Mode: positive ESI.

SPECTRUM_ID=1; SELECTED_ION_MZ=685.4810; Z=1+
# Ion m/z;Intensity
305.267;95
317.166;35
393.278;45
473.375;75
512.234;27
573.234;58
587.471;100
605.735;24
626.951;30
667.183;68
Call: Tentatively the lipid PA 35:3 (C38H69O8P, [M+H]+). A better scan would help confirm this. Retention time: 2495 s. Energy setting: 35.
Annotated peaks: 305.267 = C17H37O4+ | 393.278 = C20H42O5P+ | 473.375 = C27H54O4P+ | 587.471 = C37H63O5+ (CH7O3P lost)

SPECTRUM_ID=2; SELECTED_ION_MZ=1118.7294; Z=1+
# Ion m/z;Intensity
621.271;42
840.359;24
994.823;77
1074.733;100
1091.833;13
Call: Ion formula probably C60H96N9O11+. Another ion of the same compound would help confirm this. Retention time: 2495 s. Energy setting: 35.
Annotated peaks: 1074.733 = C59H96N9O9+ (CO2 lost)

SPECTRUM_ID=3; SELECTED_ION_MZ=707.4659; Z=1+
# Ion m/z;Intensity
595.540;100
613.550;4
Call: Ion formula probably C38H69NaO8P+. Another ion of the same compound would help confirm this. Much of the strong signal is not assigned to this ion. Retention time: 2496 s. Energy setting: 35.

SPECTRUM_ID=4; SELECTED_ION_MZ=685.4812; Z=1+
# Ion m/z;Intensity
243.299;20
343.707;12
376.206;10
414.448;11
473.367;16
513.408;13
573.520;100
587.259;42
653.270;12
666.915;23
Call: Ion formula probably C38H70O8P+. A better scan would help confirm this. Much of the strong signal is not assigned to this ion. Retention time: 2497 s. Energy setting: 35.

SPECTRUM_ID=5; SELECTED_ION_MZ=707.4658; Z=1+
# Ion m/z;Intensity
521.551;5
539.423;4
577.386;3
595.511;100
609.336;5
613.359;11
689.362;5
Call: Ion formula probably C38H69NaO8P+. Another ion of the same compound would help confirm this. Much of the strong signal is not assigned to this ion. Retention time: 2498 s. Energy setting: 35.

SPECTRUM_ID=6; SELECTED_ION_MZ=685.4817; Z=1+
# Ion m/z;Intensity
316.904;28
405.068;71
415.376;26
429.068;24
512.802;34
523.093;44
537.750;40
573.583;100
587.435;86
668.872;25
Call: Ion formula probably C38H70O8P+. A better scan would help confirm this. Much of the strong signal is not assigned to this ion. Retention time: 2498 s. Energy setting: 35.

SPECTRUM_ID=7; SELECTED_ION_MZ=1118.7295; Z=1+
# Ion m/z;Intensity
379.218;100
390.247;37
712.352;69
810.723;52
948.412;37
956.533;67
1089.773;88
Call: Ion formula probably C60H96N9O11+. Another ion of the same compound would help confirm this. Retention time: 2499 s. Energy setting: 35.

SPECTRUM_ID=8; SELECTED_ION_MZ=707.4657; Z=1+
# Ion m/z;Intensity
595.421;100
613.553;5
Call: Ion formula probably C38H69NaO8P+. Another ion of the same compound would help confirm this. Retention time: 2500 s. Energy setting: 35.

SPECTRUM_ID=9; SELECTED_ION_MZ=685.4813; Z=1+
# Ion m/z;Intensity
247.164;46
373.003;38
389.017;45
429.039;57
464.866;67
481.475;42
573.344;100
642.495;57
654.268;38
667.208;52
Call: Ion formula probably C38H70O8P+. A better scan would help confirm this. Much of the strong signal is not assigned to this ion. Retention time: 2500 s. Energy setting: 35.

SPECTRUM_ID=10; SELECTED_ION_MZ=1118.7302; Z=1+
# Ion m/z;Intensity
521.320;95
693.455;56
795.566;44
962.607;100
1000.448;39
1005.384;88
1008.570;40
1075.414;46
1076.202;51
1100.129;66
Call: Ion formula probably C60H96N9O11+. Another ion of the same compound would help confirm this. Much of the strong signal is not assigned to this ion. Retention time: 2501 s. Energy setting: 35.

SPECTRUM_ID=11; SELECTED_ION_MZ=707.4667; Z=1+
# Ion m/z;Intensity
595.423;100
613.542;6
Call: Tentatively the lipid PA 35:3 (C38H69O8P, [M+Na]+). Another ion of the same compound would help confirm this. Retention time: 2502 s. Energy setting: 35.

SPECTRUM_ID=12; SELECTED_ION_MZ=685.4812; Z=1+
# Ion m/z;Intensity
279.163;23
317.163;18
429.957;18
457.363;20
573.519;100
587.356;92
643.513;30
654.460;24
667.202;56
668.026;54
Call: Ion formula probably C38H70O8P+. A better scan would help confirm this. Much of the strong signal is not assigned to this ion. Retention time: 2502 s. Energy setting: 35.

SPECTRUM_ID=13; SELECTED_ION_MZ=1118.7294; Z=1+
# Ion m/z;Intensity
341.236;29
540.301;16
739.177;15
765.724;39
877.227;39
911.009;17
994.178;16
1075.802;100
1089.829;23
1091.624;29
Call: Ion formula probably C60H96N9O11+. Another ion of the same compound would help confirm this. Much of the strong signal is not assigned to this ion. Retention time: 2503 s. Energy setting: 35.

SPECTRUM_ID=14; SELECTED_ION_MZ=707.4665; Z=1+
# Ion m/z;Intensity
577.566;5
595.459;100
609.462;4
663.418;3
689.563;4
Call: Tentatively the lipid PA 35:3 (C38H69O8P, [M+Na]+). Another ion of the same compound would help confirm this. Retention time: 2504 s. Energy setting: 35.

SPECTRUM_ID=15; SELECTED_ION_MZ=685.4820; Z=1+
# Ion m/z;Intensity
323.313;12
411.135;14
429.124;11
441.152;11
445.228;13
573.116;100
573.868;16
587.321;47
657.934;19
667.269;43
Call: Ion formula probably C38H70O8P+. A better scan would help confirm this. Much of the strong signal is not assigned to this ion. Retention time: 2504 s. Energy setting: 35.

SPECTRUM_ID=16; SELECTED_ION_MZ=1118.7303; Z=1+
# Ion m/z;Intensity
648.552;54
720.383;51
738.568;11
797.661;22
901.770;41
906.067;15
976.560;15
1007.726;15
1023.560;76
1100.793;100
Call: Ion formula probably C60H96N9O11+. Another ion of the same compound would help confirm this. Retention time: 2505 s. Energy setting: 35.

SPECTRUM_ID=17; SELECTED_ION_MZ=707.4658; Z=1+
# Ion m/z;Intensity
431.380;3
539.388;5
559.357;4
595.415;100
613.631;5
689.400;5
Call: Tentatively the lipid PA 35:3 (C38H69O8P, [M+Na]+). Another ion of the same compound would help confirm this. Retention time: 2505 s. Energy setting: 35.

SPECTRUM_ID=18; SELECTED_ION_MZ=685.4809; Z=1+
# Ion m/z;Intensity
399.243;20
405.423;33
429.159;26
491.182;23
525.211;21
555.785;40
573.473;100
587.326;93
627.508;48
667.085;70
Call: Ion formula probably C38H70O8P+. A better scan would help confirm this. Much of the strong signal is not assigned to this ion. Retention time: 2506 s. Energy setting: 35.

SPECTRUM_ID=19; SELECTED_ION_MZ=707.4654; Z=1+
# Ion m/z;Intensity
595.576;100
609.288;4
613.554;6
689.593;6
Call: Ion formula probably C38H69NaO8P+. Another ion of the same compound would help confirm this. Much of the strong signal is not assigned to this ion. Retention time: 2507 s. Energy setting: 35.

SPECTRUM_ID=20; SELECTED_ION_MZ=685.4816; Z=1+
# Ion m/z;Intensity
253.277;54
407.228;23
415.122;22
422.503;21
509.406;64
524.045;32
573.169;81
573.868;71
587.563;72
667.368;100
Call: Ion formula probably C38H70O8P+. A better scan would help confirm this. Much of the strong signal is not assigned to this ion. Retention time: 2508 s. Energy setting: 35.

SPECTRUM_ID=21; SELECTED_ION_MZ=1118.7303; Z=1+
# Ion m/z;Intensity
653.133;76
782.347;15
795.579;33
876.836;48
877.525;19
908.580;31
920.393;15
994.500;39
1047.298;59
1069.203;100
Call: Ion formula probably C60H96N9O11+. Another ion of the same compound would help confirm this. Much of the strong signal is not assigned to this ion. Retention time: 2508 s. Energy setting: 35.

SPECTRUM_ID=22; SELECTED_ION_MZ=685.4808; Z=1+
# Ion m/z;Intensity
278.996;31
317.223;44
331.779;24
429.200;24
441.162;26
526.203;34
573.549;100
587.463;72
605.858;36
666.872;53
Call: Ion formula probably C38H70O8P+. A better scan would help confirm this. Much of the strong signal is not assigned to this ion. Retention time: 2510 s. Energy setting: 35.

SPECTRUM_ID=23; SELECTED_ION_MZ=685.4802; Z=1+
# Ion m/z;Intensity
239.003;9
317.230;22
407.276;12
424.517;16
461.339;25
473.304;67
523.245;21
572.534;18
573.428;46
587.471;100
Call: Tentatively the lipid PA 35:3 (C38H69O8P, [M+H]+). A better scan would help confirm this. Retention time: 2511 s. Energy setting: 35.
Annotated peaks: 317.230 = C17H33O5+ | 407.276 = C24H39O5+ | 461.339 = C25H50O5P+ | 473.304 = C25H46O6P+ | 573.428 = C32H62O6P+ (C6H8O2 lost) | 587.471 = C37H63O5+ (CH7O3P lost)

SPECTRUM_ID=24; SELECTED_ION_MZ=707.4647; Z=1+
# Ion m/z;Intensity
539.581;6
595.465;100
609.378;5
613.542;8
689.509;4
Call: Tentatively the lipid PA 35:3 (C38H69O8P, [M+Na]+). Another ion of the same compound would help confirm this. Retention time: 2511 s. Energy setting: 35.

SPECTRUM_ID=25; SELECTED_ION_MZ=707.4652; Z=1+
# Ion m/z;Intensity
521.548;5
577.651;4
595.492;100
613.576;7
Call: Ion formula probably C38H69NaO8P+. Another ion of the same compound would help confirm this. Retention time: 2513 s. Energy setting: 35.

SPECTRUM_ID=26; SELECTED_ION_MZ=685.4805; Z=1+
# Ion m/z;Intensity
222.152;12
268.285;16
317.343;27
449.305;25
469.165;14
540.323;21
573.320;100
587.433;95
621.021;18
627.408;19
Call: Ion formula probably C38H70O8P+. A better scan would help confirm this. Much of the strong signal is not assigned to this ion. Retention time: 2513 s. Energy setting: 35.

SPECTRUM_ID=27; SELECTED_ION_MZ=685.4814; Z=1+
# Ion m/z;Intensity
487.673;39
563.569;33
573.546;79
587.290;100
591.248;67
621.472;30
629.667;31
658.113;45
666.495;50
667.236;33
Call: Ion formula probably C38H70O8P+. A better scan would help confirm this. Much of the strong signal is not assigned to this ion. Retention time: 2515 s. Energy setting: 35.

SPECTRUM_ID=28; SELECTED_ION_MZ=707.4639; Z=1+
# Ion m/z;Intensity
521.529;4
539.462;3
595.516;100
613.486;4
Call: Ion formula probably C38H69NaO8P+. Another ion of the same compound would help confirm this. Much of the strong signal is not assigned to this ion. Retention time: 2522 s. Energy setting: 35.

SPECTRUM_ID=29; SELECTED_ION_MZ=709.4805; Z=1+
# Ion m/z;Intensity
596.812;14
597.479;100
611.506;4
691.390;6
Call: Ion formula probably C40H70O8P+. Retention time: 2523 s. Energy setting: 35.
Chance of each structure for C40H69O8P [M+H]+: CCC=CCC=CCC=CCC=CCCCCCCCCC(=O)OC(COC(=O)CCCCCCCC=CCCCC)COP(=O)(O)OC, p=0.16 | CCC=CCC=CCC=CCCCCCCCCCC(=O)OC(COC(=O)CCCCCCCC=CCC=CCCC)COP(=O)(O)OC, p=0.07 | CCC=CCC=CCC=CCCCCCCCC(=O)OC(COC(=O)CCCCCCCC=CCC=CCCCCC)COP(=O)(O)OC, p=0.06 | CCC=CCC=CCC=CCCCCCC(=O)OC(COC(=O)CCCCCCCCCC=CCC=CCCCCC)COP(=O)(O)OC, p=0.06 | CCC=CCC=CCC=CCC=CCCCCCCC(=O)OC(COC(=O)CCCCCCCC=CCCCCCC)COP(=O)(O)OC, p=0.05 | not listed, p=0.60

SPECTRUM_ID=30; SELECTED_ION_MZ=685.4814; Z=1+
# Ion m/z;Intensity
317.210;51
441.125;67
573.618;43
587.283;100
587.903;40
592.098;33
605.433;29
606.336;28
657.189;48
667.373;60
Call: Ion formula probably C38H70O8P+. A better scan would help confirm this. Much of the strong signal is not assigned to this ion. Retention time: 2524 s. Energy setting: 35.

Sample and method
Species named by the depositors: Brassica oleracea var. capitata
MS platform: LTQ-FT (Thermo Fisher Scientific)
Sample metadata: organism: Brassica oleracea var. capitata; tissue: leaf; cultivar: Hatukoi
Title: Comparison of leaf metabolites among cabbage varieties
